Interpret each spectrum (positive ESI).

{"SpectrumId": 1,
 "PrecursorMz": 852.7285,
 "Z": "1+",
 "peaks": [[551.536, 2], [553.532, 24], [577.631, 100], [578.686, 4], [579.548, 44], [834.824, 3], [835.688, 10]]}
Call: Composition C51H98NO8+; not identified further. This scan alone may not settle the call. Eluted at 26.0 min.

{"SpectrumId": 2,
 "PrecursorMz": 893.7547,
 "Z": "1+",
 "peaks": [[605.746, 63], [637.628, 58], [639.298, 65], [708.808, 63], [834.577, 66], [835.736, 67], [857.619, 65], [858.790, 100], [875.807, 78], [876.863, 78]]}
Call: Composition C53H101N2O8+; not identified further. This ion alone may not settle the call. Eluted at 26.0 min.

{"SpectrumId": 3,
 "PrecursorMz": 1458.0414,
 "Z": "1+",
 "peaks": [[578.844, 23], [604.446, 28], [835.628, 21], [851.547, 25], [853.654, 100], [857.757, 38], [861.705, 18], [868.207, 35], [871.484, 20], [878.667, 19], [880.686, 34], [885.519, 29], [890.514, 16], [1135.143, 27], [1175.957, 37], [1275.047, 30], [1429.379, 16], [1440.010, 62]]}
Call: Ion formula probably C81H151O17P2+. This ion alone may not settle the call. Eluted at 26.0 min.

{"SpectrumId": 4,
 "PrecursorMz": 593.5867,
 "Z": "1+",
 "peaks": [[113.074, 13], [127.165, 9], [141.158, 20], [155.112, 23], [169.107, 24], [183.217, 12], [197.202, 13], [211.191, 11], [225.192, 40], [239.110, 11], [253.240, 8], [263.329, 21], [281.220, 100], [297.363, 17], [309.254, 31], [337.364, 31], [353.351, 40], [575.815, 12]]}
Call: Ion formula probably C39H77O3+. This ion alone may not settle the call. Some main peaks are unassigned, so the spectrum may be mixed. Eluted at 26.1 min.

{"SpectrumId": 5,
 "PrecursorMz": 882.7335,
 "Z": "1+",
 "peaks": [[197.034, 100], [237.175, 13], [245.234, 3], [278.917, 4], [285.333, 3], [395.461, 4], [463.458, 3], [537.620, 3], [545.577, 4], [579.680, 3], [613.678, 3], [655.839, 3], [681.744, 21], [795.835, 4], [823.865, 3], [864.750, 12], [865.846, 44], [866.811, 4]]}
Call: Composition C59H96NO4+; not identified further. This scan alone may not settle the call. Eluted at 26.2 min.

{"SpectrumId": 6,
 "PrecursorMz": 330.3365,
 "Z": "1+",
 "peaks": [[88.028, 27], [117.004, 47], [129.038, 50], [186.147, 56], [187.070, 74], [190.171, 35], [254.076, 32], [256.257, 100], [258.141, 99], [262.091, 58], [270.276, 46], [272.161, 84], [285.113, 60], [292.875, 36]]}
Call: Ion formula probably C20H44NO2+. Eluted at 26.2 min.

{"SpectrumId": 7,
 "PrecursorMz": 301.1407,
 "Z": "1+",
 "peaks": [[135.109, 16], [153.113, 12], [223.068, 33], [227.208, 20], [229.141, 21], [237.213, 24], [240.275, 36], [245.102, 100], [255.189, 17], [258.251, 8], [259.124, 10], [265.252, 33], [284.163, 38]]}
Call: Ion formula probably C16H22NaO4+. This scan alone may not settle the call. Some main peaks are unassigned, so the spectrum may be mixed. Eluted at 26.4 min.

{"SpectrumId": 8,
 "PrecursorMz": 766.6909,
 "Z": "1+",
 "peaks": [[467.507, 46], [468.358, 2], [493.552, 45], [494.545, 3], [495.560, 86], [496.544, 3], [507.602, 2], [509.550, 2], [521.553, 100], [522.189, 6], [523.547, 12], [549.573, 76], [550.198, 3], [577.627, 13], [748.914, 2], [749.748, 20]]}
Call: Ion formula probably C47H92NO6+. This scan alone may not settle the call. Eluted at 26.8 min.

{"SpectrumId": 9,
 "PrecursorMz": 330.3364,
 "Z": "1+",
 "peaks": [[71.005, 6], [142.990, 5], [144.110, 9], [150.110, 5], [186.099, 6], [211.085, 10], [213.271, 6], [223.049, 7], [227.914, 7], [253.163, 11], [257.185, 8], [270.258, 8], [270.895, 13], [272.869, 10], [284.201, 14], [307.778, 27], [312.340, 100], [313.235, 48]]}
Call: Ion formula probably C20H44NO2+. Eluted at 27.0 min.

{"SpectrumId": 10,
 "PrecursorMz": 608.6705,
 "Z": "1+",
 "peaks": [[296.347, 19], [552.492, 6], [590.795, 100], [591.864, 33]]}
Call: Likely inorganic or metal-containing ion. This scan alone may not settle the call. Eluted at 27.2 min.

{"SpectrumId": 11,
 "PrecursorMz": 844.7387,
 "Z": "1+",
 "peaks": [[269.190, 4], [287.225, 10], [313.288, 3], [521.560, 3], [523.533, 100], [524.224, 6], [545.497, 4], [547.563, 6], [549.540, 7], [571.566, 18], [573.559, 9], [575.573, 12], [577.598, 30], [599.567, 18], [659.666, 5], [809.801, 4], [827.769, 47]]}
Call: Ion formula probably C53H98NO6+. Eluted at 27.3 min.
Annotated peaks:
  269.190: C19H25O+
  287.225: C19H29NO+•
  549.540: C40H69+
  571.566: C36H75O4+

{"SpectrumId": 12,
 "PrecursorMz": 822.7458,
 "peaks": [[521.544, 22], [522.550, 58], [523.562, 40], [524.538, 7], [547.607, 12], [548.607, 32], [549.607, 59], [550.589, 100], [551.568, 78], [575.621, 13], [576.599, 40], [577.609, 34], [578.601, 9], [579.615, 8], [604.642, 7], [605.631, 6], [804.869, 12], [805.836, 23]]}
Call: Composition C51H98NO6+; not identified further. What was isolated is the M+2 isotope of that ion. Eluted at 27.4 min.

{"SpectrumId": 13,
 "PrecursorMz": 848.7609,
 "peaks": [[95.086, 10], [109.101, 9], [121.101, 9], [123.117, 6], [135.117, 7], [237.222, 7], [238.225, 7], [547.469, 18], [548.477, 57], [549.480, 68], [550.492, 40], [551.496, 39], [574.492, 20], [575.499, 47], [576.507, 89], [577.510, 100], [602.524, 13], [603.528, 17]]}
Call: Composition C53H100NO6+; not identified further. What was isolated is the M+2 isotope of that ion. Eluted at 27.5 min.

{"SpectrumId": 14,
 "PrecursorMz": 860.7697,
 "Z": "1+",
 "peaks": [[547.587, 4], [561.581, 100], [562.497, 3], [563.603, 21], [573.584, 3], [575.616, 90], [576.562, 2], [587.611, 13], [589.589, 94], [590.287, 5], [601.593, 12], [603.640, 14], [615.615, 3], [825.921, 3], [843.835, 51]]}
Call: Ion formula probably C54H102NO6+. This scan alone may not settle the call. Eluted at 27.7 min.

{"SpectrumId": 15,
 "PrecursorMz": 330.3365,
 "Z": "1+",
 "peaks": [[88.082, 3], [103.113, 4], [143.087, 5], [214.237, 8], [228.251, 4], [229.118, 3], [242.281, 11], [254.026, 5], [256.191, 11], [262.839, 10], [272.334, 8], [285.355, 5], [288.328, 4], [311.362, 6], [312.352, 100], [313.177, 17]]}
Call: Ion formula probably C20H44NO2+. Eluted at 27.7 min.

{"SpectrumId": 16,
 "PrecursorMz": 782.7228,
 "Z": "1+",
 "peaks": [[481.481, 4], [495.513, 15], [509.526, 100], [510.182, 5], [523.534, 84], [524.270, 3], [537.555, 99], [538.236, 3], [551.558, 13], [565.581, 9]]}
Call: Composition C48H96NO6+; not identified further. This scan alone may not settle the call. Eluted at 27.7 min.

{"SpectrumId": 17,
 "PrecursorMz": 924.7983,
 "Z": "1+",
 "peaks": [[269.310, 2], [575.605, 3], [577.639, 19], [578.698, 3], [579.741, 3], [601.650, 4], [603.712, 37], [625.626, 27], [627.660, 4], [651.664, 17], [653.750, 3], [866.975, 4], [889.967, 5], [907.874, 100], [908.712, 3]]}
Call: Ion formula probably C59H106NO6+. This scan alone may not settle the call. Eluted at 27.7 min.

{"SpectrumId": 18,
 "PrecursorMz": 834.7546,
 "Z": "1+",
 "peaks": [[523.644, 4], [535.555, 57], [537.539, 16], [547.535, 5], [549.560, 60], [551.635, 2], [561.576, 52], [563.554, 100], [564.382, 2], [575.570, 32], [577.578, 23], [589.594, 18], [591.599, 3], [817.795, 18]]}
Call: Composition C52H100NO6+; not identified further. This scan alone may not settle the call. Eluted at 27.8 min.

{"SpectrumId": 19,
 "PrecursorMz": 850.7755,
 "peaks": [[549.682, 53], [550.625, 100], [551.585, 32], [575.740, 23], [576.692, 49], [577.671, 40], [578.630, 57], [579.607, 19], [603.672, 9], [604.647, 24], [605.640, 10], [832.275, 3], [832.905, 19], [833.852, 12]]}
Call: Ion formula probably C53H102NO6+. What was isolated is the M+2 isotope of that ion. Eluted at 27.9 min.

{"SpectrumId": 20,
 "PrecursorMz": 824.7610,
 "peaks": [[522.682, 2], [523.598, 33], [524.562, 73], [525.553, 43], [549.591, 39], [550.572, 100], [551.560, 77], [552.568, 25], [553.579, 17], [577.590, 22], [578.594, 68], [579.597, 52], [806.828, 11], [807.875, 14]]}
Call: Ion formula probably C51H100NO6+. What was isolated is the M+2 isotope of that ion. Eluted at 27.9 min.

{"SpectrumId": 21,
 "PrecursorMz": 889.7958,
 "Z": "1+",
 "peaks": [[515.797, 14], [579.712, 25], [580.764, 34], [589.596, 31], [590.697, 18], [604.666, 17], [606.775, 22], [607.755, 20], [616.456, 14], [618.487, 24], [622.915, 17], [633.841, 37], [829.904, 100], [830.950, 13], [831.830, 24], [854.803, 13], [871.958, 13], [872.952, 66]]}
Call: Composition C55H105N2O6+; not identified further. This ion alone may not settle the call. Eluted at 27.9 min.

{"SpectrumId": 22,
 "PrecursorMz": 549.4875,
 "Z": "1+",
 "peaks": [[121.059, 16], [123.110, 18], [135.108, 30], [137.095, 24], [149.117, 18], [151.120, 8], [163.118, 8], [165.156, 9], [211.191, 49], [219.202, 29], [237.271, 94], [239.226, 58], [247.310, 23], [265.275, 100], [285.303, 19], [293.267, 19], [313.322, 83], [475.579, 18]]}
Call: Composition C35H65O4+; not identified further. This scan alone may not settle the call. Some main peaks are unassigned, so the spectrum may be mixed. Eluted at 27.9 min.

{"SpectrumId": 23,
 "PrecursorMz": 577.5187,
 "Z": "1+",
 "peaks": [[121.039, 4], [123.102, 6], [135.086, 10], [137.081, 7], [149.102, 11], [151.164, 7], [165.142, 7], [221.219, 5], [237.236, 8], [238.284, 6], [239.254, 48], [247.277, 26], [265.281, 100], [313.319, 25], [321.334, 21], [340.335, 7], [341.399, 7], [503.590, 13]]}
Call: Composition C37H69O4+; not identified further. This scan alone may not settle the call. Some main peaks are unassigned, so the spectrum may be mixed. Eluted at 28.0 min.

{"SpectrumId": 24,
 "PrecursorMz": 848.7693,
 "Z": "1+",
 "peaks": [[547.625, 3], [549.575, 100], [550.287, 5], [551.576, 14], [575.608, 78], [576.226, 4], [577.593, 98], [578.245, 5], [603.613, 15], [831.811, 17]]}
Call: Composition C53H102NO6+; not identified further. This scan alone may not settle the call. Eluted at 28.0 min.

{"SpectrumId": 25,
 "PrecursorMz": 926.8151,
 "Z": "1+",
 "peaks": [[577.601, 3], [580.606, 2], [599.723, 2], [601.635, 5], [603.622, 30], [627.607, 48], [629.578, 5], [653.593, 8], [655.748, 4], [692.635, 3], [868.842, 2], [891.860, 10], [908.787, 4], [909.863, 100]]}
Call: Ion formula probably C59H108NO6+. This scan alone may not settle the call. Some main peaks are unassigned, so the spectrum may be mixed. Eluted at 28.1 min.

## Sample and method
Organism: Homo sapiens
MS platform: LTQ Orbitrap Velos
This injection: genotype: ZIKV NS4B expression; method: positive ion mode lipidomics, LC-MS/MS; material: cultured cells (lipid extract); strain: HEK293T cell line
Title: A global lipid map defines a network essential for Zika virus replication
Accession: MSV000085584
